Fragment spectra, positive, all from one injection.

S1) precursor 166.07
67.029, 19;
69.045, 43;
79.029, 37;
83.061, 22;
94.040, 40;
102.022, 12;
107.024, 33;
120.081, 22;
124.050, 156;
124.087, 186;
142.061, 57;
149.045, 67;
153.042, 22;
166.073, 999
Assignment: Low-mass fragments fit 149.045 C5H9O5+, 107.024 C5H3N2O+, 69.045 C3H5N2+, 67.029 C3H3N2+. Retention 520 s.

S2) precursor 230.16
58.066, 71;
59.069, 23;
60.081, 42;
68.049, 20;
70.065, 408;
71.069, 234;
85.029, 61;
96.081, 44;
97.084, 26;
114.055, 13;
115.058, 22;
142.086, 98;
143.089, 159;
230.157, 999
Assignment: No confident match or formula. Retention 523 s.

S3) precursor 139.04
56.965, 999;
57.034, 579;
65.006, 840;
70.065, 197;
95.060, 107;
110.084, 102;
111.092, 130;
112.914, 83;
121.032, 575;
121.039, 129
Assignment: Low-mass fragments fit 57.034 C3H5O+. Retention 525 s.

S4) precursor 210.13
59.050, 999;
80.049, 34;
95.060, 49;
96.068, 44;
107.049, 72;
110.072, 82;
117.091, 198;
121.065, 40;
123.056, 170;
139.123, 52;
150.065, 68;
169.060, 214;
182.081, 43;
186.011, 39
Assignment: Unassigned. Retention 515 s.

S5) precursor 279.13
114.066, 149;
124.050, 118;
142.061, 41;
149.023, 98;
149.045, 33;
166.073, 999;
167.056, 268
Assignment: Low-mass fragments fit 114.066 C4H8N3O+. Retention 523 s.

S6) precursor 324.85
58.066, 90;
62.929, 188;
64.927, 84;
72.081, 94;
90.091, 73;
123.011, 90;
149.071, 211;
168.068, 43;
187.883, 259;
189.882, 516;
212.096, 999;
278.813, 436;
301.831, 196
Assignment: Reads as inorganic or metal-containing ion. Retention 513 s.

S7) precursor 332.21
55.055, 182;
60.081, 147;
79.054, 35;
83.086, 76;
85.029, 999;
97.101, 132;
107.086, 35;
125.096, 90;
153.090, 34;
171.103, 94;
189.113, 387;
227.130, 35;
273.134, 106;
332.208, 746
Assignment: Low-mass fragments fit 125.096 C8H13O+, 97.101 C7H13+, 85.029 C4H5O2+, 83.086 C6H11+, 60.081 C3H10N+, 55.055 C4H7+. Commonly read as 85.029 (the acylcarnitine marker), though other structures fit. Retention 520 s.

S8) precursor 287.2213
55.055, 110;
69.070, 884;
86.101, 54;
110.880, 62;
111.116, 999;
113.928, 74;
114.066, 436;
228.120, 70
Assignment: Low-mass fragments fit 111.116 C8H15+, 69.070 C5H9+, 55.055 C4H7+. Retention 516 s.

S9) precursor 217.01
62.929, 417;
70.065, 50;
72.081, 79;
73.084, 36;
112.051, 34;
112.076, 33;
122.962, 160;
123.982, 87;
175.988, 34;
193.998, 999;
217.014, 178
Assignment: Not annotated. Retention 518 s.

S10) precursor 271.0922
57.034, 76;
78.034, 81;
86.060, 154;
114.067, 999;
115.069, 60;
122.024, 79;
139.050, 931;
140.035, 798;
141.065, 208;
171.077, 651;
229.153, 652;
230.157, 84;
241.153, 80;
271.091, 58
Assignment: Low-mass fragments fit 141.065 C6H9N2O2+, 139.050 C6H7N2O2+, 86.060 C4H8NO+, 78.034 C5H4N+, 57.034 C3H5O+. Retention 517 s.

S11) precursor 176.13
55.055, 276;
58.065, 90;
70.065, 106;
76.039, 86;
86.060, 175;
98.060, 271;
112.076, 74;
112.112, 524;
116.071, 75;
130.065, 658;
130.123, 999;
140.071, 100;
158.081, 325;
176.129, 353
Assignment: Low-mass fragments fit 130.123 C7H16NO+, 116.071 C5H10NO2+, 76.039 C2H6NO2+, 58.065 C3H8N+, 55.055 C4H7+. Retention 521 s.

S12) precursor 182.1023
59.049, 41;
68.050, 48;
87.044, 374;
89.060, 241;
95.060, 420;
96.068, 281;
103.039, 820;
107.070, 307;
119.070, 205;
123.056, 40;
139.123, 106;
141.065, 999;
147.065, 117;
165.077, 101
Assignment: Low-mass fragments fit 165.077 C7H9N4O+, 119.070 C5H11O3+, 95.060 C5H7N2+, 89.060 C4H9O2+. Commonly read as 89.060 (polyethylene glycol unit), though other structures fit. Retention 517 s.

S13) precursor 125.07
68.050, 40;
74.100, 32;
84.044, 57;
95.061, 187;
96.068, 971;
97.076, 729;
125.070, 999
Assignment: Low-mass fragments fit 97.076 C5H9N2+, 84.044 C4H6NO+. Retention 519 s.

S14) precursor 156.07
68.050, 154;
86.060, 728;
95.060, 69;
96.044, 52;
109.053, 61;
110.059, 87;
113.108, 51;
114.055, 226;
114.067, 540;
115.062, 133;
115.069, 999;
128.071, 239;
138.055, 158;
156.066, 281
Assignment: Low-mass fragments fit 95.060 C5H7N2+. Retention 519 s.

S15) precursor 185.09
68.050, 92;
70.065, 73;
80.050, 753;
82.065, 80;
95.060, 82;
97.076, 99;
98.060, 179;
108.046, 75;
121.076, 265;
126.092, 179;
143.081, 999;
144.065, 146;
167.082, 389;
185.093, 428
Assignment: Low-mass fragments fit 144.065 C6H10NO3+, 143.081 C6H11N2O2+, 97.076 C5H9N2+, 95.060 C5H7N2+, 70.065 C4H8N+. Retention 516 s.

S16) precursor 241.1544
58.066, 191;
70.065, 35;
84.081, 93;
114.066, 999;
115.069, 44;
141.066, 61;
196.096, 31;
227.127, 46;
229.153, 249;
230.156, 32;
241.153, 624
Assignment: Low-mass fragments fit 141.066 C6H9N2O2+, 84.081 C5H10N+, 58.066 C3H8N+. Retention 526 s.

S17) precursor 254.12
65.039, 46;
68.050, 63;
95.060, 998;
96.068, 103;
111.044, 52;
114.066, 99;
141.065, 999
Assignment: Low-mass fragments fit 141.065 C6H9N2O2+, 111.044 C6H7O2+, 68.050 C4H6N+. Retention 522 s.

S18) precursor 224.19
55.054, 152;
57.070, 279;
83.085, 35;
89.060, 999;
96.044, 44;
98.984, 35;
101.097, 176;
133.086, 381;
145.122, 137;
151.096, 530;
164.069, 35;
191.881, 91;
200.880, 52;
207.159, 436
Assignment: No confident match or formula. Retention 516 s.

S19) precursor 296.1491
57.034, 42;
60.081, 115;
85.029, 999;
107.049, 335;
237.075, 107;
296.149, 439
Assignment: Low-mass fragments fit 107.049 C7H7O+, 85.029 C4H5O2+, 60.081 C3H10N+. Commonly read as 85.029 (the acylcarnitine marker), though other structures fit. Retention 513 s.

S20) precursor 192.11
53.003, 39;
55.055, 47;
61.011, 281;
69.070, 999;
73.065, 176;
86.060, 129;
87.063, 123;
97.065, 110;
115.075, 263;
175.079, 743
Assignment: Low-mass fragments fit 115.075 C6H11O2+, 97.065 C6H9O+, 86.060 C4H8NO+, 73.065 C4H9O+, 69.070 C5H9+. Retention 521 s.

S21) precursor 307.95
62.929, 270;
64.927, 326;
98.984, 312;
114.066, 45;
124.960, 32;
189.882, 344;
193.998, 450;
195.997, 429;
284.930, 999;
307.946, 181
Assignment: Reads as inorganic or metal-containing ion. Retention 525 s.

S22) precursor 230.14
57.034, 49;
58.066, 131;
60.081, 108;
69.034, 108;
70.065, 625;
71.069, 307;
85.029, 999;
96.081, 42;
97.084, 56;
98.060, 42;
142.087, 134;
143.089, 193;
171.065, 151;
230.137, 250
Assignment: Low-mass fragments fit 142.087 C7H12NO2+, 85.029 C4H5O2+, 70.065 C4H8N+, 69.034 C4H5O+, 60.081 C3H10N+, 58.066 C3H8N+. Commonly read as 85.029 (the acylcarnitine marker), 70.065 (proline immonium), though other structures fit. Retention 513 s.

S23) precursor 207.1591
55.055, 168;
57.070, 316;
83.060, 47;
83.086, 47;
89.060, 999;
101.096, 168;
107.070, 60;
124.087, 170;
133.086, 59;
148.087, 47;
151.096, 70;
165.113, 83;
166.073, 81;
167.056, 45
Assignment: Low-mass fragments fit 133.086 C6H13O3+, 124.087 C6H10N3+, 107.070 C4H11O3+, 101.096 C6H13O+, 89.060 C4H9O2+, 57.070 C4H9+. Commonly read as 89.060 (polyethylene glycol unit), though other structures fit. Retention 518 s.

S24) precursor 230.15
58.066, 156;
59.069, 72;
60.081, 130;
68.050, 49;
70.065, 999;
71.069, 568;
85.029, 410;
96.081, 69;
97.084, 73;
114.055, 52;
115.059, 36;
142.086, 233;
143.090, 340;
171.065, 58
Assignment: Low-mass fragments fit 142.086 C7H12NO2+, 114.055 C5H8NO2+, 96.081 C6H10N+, 85.029 C4H5O2+, 70.065 C4H8N+, 60.081 C3H10N+, 58.066 C3H8N+. Commonly read as 85.029 (the acylcarnitine marker), 70.065 (proline immonium), though other structures fit. Retention 519 s.

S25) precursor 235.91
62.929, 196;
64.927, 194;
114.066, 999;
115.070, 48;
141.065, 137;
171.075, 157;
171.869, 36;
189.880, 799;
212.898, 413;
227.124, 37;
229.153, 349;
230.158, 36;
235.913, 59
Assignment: Reads as inorganic or metal-containing ion. This scan alone may not settle the call. Retention 521 s.

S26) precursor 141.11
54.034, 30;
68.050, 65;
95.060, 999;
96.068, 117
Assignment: Not annotated. Retention 521 s.

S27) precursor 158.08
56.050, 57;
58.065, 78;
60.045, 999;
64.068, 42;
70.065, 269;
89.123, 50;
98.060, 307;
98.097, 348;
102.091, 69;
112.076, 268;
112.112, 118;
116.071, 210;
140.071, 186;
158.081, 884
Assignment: Low-mass fragments fit 116.071 C5H10NO2+, 112.076 C6H10NO+, 98.097 C6H12N+, 98.060 C5H8NO+, 70.065 C4H8N+, 60.045 C2H6NO+, 58.065 C3H8N+, 56.050 C3H6N+. Commonly read as 70.065 (proline immonium), though other structures fit. Retention 523 s.

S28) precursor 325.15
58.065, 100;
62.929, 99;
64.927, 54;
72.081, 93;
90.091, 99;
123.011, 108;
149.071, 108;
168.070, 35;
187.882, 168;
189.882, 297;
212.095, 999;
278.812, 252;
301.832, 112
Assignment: Low-mass fragments fit 149.071 C8H9N2O+, 90.091 C4H12NO+, 72.081 C4H10N+, 58.065 C3H8N+. Retention 516 s.

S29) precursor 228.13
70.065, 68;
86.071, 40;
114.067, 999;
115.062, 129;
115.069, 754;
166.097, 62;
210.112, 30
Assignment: Low-mass fragments fit 70.065 C4H8N+. Retention 513 s.

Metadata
Organism: Homo sapiens
Mass spectrometer: Q Exactive
Sample metadata: smoking: Smoker; method: pHILIC, Q Exactive, positive mode MS/MS; clinical group: resistant hypertension patients; material: urine; extract: chloroform/methanol/water (1:3:1)
Dataset: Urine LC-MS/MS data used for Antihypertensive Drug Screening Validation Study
